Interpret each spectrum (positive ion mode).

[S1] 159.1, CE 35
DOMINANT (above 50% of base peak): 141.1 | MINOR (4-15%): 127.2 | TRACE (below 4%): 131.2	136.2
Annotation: Tentative composition C7H15N2O2+. This spectrum alone may not be enough to confirm it. Elutes at 421 s.

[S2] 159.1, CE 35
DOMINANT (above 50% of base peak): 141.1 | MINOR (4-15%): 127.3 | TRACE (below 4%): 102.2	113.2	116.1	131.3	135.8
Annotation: Tentative composition C7H15N2O2+. This spectrum alone may not be enough to confirm it. Elutes at 422 s.

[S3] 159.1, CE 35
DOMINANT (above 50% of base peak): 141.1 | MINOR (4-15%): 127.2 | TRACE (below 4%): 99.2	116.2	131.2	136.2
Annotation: Tentative composition C7H15N2O2+. This spectrum alone may not be enough to confirm it. Elutes at 424 s.

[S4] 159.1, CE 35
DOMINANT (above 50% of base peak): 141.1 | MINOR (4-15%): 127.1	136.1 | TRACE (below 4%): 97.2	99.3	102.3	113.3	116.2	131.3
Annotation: Tentative composition C7H15N2O2+. This spectrum alone may not be enough to confirm it. Elutes at 429 s.

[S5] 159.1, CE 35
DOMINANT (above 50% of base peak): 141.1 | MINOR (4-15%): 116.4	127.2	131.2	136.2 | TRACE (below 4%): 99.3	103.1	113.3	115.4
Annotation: Tentative composition C7H15N2O2+. This spectrum alone may not be enough to confirm it. Elutes at 435 s.

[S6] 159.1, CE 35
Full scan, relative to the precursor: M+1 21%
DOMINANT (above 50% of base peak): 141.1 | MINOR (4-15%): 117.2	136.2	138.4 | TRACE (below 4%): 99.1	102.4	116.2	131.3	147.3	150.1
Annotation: Tentative composition C7H15N2O2+. This spectrum alone may not be enough to confirm it. Elutes at 512 s.

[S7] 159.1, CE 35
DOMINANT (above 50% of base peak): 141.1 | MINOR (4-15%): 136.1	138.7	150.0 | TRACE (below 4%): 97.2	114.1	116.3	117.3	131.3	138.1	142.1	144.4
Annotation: Tentative composition C7H15N2O2+. This spectrum alone may not be enough to confirm it. Elutes at 514 s.

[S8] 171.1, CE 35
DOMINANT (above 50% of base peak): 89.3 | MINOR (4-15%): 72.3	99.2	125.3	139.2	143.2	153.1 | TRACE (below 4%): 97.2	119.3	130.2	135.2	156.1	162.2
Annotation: Tentative composition C7H11N2O3+. This spectrum alone may not be enough to confirm it. Elutes at 540 s.

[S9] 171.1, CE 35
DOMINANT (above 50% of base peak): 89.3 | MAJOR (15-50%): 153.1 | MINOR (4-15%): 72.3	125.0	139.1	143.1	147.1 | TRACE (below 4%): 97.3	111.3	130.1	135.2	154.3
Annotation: Tentative composition C7H11N2O3+. This spectrum alone may not be enough to confirm it. Elutes at 541 s.

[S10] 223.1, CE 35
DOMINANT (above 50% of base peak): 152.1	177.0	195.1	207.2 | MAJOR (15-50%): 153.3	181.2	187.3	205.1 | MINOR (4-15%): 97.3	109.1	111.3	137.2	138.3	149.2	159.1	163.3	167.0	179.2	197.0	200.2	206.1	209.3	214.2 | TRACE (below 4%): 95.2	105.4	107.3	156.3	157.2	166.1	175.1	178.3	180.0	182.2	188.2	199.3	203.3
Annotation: Tentative composition C11H15N2O3+. This spectrum alone may not be enough to confirm it. Elutes at 620 s.

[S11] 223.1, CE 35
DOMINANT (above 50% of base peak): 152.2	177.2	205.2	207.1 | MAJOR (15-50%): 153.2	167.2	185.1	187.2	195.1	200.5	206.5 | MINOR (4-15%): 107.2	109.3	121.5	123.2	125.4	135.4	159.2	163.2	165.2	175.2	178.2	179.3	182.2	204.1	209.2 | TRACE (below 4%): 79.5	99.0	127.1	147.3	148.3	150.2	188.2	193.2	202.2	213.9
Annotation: Tentative composition C11H15N2O3+. This spectrum alone may not be enough to confirm it. Elutes at 623 s.

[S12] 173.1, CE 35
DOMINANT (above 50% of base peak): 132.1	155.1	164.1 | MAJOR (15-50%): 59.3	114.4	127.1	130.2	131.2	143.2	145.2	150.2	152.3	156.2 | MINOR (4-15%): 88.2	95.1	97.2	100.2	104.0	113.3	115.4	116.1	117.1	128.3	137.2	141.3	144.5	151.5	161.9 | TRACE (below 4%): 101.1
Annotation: Tentative composition C8H17N2O2+. This spectrum alone may not be enough to confirm it. Elutes at 634 s.

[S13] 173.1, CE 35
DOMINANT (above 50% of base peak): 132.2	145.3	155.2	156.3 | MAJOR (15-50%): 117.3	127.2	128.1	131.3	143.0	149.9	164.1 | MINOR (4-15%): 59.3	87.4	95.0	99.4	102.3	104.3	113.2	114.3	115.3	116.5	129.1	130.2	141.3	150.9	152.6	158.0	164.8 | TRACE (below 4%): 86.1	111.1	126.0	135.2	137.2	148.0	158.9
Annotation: Tentative composition C8H17N2O2+. This spectrum alone may not be enough to confirm it. Elutes at 636 s.

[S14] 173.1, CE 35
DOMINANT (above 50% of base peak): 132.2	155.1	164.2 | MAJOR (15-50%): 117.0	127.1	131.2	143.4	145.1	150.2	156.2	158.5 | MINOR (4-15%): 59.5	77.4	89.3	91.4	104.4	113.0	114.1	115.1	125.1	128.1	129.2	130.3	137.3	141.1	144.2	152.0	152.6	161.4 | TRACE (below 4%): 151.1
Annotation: Tentative composition C8H17N2O2+. This spectrum alone may not be enough to confirm it. Elutes at 638 s.

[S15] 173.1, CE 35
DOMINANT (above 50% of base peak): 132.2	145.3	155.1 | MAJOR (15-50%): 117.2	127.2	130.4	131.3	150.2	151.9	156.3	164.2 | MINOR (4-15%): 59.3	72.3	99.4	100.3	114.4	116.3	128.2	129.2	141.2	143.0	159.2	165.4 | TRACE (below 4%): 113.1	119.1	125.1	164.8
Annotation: Tentative composition C8H17N2O2+. This spectrum alone may not be enough to confirm it. Elutes at 640 s.

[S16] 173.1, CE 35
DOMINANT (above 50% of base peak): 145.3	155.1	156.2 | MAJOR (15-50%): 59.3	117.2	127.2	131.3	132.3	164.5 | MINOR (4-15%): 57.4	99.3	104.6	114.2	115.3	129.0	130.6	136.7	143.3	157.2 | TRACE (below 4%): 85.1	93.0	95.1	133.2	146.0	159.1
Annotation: Tentative composition C8H17N2O2+. This spectrum alone may not be enough to confirm it. Elutes at 644 s.

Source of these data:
Source given for the study: Spinacia oleracea
Acquired on: LTQ-FT (Thermo Fisher Scientific)
Run details: organism: Spinacia oleracea; cultivar: Kurohaminstarland; tissue: leaf
Project: Comparison of leaf metabolites among spinach varieties
